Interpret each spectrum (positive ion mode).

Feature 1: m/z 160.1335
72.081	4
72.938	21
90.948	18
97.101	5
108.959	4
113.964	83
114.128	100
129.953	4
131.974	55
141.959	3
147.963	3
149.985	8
Composition C8H18NO2+; not identified further. Some main peaks are unassigned, so the spectrum may be mixed. RT 0.8 min.

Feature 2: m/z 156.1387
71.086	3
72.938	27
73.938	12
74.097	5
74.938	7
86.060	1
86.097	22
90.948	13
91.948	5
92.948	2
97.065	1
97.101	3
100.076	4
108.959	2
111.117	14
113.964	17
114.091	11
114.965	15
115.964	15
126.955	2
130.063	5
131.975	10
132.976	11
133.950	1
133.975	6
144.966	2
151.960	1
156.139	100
Tentative composition C9H18NO+. RT 1.1 min.

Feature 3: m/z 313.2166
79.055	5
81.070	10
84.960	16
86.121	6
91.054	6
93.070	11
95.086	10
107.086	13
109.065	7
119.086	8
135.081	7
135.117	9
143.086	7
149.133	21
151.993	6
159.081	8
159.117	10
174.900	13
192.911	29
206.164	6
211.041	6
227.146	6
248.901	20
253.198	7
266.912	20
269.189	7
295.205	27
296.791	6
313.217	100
Composition C21H29O2+; not identified further. RT 1.9 min.
Possible structures for C21H28O2 [M+H]+ (probability): dydrogesterone, CC(=O)C1CCC2C3C=CC4=CC(=O)CCC4(C)C3CCC12C, p=0.28; something else, p=0.72
Assigned peaks: 79.055 C6H7+; 81.070 C6H9+; 91.054 C7H7+; 93.070 C7H9+; 95.086 C7H11+; 107.086 C8H11+; 109.065 C7H9O+; 119.086 C9H11+; 135.081 C9H11O+; 135.117 C10H15+; 143.086 C11H11+; 149.133 C11H17+; 159.081 C11H11O+; 159.117 C12H15+; 295.205 C21H27O+; 313.217 C21H29O2+ (precursor)

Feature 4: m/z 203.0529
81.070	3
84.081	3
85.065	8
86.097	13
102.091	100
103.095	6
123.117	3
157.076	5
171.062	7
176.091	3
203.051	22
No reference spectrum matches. No confident formula. RT 0.6 min.

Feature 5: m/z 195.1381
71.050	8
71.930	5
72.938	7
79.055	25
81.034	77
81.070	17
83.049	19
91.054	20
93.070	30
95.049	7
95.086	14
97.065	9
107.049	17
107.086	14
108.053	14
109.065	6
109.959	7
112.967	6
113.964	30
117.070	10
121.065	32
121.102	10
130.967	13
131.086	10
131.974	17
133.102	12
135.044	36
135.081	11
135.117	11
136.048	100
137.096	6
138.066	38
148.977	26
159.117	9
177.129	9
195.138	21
Composition C12H19O2+; not identified further. RT 2.4 min.
Assigned peaks: 71.050 C4H7O+; 79.055 C6H7+; 81.034 C5H5O+; 81.070 C6H9+; 83.049 C5H7O+; 91.054 C7H7+; 93.070 C7H9+; 95.049 C6H7O+; 95.086 C7H11+; 97.065 C6H9O+; 107.049 C7H7O+; 107.086 C8H11+; 109.065 C7H9O+; 117.070 C9H9+; 121.065 C8H9O+; 121.102 C9H13+; 131.086 C10H11+; 133.102 C10H13+; 135.081 C9H11O+; 135.117 C10H15+; 137.096 C9H13O+; 159.117 C12H15+; 177.129 C12H17O+; 195.138 C12H19O2+ (precursor)

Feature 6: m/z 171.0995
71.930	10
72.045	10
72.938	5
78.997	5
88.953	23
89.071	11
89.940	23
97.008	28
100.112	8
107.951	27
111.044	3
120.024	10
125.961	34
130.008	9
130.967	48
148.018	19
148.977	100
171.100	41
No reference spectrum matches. No confident formula. RT 0.8 min.

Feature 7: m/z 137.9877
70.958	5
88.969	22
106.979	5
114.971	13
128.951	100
Reads as inorganic or metal-containing ion. RT 2.4 min.

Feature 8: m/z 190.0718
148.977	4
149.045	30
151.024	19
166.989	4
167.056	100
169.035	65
Reads as siloxane background ion. RT 1.5 min.

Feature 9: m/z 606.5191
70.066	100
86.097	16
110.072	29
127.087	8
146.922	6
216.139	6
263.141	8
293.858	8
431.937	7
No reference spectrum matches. No confident formula. Low-mass fragments fit 127.087 C6H11N2O+, 110.072 C5H8N3+, 86.097 C5H12N+, 70.066 C4H8N+. RT 1.7 min.

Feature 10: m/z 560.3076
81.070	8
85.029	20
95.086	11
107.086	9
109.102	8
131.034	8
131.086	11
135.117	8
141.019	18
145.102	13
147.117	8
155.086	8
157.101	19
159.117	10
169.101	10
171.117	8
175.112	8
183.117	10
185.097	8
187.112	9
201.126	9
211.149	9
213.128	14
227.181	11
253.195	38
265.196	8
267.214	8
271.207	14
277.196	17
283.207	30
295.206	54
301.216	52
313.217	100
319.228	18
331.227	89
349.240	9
Likely formula C27H42O11 ([M+NH4]+, ion C27H46NO11+). RT 2.1 min.
Possible structures for C27H42O11 [M+NH4]+ (probability): CC12CCC(OC3OC(C(=O)O)C(O)C(O)C3O)CC1CCC1C2C(O)CC2(C)C1CCC2(O)C(=O)CO, p=0.12; Cortolone-3-glucuronide, CC12CC(OC3OC(C(=O)O)C(O)C(O)C3O)CCC1CCC1C2C(=O)CC2(C)C1CCC2(O)C(O)CO, p=0.09; something else, p=0.79
Assigned peaks: 81.070 C6H9+; 85.029 C4H5O2+; 95.086 C7H11+; 107.086 C8H11+; 109.102 C8H13+; 131.034 C5H7O4+; 131.086 C10H11+; 135.117 C10H15+; 141.019 C6H5O4+; 145.102 C11H13+; 147.117 C11H15+; 155.086 C12H11+; 157.101 C12H13+; 159.117 C12H15+; 169.101 C13H13+; 171.117 C13H15+; 175.112 C12H15O+; 183.117 C14H15+; 185.097 C13H13O+; 187.112 C13H15O+; 211.149 C16H19+; 213.128 C15H17O+; 227.181 C17H23+; 253.195 C19H25+; 265.196 C20H25+; 271.207 C19H27O+; 277.196 C21H25+; 283.207 C20H27O+; 295.206 C21H27O+; 301.216 C20H29O2+; 319.228 C20H31O3+; 331.227 C21H31O3+

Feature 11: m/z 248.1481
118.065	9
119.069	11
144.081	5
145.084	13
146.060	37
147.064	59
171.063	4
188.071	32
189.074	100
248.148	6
Composition C14H19N2O2+; not identified further. What was isolated is the M+1 isotope of that ion. RT 0.7 min.

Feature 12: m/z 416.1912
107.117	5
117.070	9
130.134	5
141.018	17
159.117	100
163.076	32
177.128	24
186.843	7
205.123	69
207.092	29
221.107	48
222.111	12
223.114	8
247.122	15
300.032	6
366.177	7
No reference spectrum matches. No confident formula. Low-mass fragments fit 159.117 C12H15+, 130.134 C6H16N3+, 117.070 C9H9+. RT 1.5 min.

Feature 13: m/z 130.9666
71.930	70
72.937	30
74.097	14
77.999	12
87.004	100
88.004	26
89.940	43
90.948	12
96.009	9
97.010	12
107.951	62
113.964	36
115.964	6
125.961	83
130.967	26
Probably not a sample metabolite as such: iron adduct ion, FeC2H5NO2+. RT 0.7 min.

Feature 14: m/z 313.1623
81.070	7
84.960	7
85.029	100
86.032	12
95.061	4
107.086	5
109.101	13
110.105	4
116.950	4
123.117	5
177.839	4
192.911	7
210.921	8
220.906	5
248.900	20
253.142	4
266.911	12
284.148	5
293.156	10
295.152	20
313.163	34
Tentative composition C14H26NaO6+. This spectrum alone may not be enough to confirm it. RT 2.4 min.
Assigned peaks: 81.070 C6H9+; 85.029 C4H5O2+; 107.086 C8H11+; 109.101 C8H13+; 123.117 C9H15+; 253.142 C12H22NaO4+; 295.152 C14H24NaO5+; 313.163 C14H26NaO6+ (precursor)

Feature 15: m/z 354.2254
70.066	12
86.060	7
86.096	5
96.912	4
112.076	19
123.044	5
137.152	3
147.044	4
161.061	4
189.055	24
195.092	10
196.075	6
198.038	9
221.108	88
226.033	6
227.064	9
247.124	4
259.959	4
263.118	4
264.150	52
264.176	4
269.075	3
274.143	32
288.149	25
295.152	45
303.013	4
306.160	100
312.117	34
Composition C17H33NNaO5+; not identified further. This ion alone may not settle the call. RT 2.3 min.

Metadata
Listed for the study as a whole: Homo sapiens, Solanum lycopersicum
Instrument: Q Exactive
Extract: 70/30 methanol/water, SPE
Material: human serum (NIST SRM 1950)
Method: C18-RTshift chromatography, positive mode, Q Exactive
Group: mixture percent fecal 1_fecal 2_tomato_serum: 0_0_0_100
Title: Gradient benchmark dataset for ordination methods (q-Orbitrap data only)
Tags: non-targeted LC-MS/MS, metabolomics, Benchmarking dataset, Gradient benchmarking dataset
Accession: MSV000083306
